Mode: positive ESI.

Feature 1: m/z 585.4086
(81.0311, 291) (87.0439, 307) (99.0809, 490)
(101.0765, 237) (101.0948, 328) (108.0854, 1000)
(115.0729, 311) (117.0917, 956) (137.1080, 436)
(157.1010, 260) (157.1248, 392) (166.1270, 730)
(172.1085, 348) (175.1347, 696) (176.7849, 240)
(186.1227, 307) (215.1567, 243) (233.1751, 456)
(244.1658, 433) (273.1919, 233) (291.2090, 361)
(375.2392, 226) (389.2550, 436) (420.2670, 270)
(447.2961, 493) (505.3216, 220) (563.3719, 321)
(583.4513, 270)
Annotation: Small ions: 157.1010 C12H13+, 117.0917 C6H13O2+, 99.0809 C6H11O+, 87.0439 C4H7O2+. RT = 8.5 min

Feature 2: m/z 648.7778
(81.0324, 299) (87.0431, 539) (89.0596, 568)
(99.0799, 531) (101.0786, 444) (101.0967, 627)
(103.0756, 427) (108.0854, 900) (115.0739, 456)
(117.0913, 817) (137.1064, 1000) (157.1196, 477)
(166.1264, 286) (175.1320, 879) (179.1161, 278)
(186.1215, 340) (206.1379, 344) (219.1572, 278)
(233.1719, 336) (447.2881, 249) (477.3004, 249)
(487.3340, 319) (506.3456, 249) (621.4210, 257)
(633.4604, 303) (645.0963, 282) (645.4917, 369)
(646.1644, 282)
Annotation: Small ions: 117.0913 C6H13O2+, 103.0756 C5H11O2+, 101.0967 C6H13O+, 89.0596 C4H9O2+. Often a marker: 89.0596 (polyethylene glycol unit); isomers are possible. RT = 8.5 min

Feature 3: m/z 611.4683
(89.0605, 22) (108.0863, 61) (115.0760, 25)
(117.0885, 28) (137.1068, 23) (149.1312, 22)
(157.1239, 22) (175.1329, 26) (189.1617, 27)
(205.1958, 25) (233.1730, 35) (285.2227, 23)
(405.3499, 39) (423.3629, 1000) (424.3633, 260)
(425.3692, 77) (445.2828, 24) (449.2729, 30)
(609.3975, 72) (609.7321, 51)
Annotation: Ion formula probably C39H63O5+. This scan alone may not settle the call. RT = 8.5 min.
Assigned peaks: 423.3629 = C30H47O+

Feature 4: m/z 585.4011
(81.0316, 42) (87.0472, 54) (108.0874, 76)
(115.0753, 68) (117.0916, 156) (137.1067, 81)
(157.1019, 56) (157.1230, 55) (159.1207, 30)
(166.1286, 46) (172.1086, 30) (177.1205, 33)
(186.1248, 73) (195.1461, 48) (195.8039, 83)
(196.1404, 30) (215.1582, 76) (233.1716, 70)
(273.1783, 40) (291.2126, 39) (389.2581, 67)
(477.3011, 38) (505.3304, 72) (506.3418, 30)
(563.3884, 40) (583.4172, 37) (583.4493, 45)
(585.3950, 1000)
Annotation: Small ions: 137.1067 C8H13N2+, 117.0916 C6H13O2+, 115.0753 C6H11O2+. RT = 8.5 min

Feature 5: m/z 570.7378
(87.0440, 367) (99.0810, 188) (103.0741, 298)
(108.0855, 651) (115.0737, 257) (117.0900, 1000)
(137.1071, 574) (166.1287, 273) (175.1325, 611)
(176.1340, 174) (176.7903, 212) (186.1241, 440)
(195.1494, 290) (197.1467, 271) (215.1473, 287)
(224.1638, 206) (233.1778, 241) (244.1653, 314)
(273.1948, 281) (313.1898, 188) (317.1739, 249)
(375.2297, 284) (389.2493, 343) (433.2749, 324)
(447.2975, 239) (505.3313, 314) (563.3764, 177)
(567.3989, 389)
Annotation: Small ions: 137.1071 C8H13N2+, 99.0810 C6H11O+, 87.0440 C4H7O2+. RT = 8.6 min

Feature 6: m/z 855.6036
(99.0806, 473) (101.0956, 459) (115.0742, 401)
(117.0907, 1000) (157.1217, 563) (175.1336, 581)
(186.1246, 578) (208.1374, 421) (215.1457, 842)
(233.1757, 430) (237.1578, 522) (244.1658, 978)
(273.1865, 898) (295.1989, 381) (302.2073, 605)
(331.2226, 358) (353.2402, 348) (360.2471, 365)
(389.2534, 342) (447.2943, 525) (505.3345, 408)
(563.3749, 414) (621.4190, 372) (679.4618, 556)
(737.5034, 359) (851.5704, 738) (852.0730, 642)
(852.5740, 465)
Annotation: Small ions: 117.0907 C6H13O2+, 99.0806 C6H11O+. RT = 8.6 min

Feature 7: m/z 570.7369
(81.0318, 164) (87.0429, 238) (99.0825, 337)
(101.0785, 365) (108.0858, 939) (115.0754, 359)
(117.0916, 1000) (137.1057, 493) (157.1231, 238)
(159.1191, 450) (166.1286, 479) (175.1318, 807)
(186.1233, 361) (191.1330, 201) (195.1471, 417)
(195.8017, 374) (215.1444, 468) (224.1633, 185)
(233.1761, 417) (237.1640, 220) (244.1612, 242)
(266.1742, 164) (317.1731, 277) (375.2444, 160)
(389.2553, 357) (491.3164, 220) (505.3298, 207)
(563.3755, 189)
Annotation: Small ions: 117.0916 C6H13O2+, 115.0754 C6H11O2+. RT = 8.5 min

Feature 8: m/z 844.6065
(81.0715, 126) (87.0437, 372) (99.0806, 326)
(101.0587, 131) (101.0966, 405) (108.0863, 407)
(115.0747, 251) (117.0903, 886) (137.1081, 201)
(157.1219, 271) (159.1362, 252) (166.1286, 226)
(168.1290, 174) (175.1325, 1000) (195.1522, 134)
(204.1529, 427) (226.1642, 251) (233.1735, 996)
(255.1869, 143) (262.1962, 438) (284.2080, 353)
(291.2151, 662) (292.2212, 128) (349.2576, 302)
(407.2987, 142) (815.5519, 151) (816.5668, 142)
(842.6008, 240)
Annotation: Small ions: 101.0966 C6H13O+, 99.0806 C6H11O+, 87.0437 C4H7O2+. RT = 8.5 min
